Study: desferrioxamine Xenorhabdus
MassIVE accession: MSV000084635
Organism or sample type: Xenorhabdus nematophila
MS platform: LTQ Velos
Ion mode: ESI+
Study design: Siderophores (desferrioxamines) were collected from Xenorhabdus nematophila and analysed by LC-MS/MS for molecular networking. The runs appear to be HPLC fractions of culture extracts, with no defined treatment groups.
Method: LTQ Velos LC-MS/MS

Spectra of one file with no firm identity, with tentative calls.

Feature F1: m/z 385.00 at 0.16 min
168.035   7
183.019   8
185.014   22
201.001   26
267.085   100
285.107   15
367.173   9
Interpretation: Reads as metal adduct ion. Confidence 0.54.

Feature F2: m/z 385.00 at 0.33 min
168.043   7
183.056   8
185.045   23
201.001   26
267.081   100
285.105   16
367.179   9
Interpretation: Reads as metal adduct ion. Confidence 0.54.
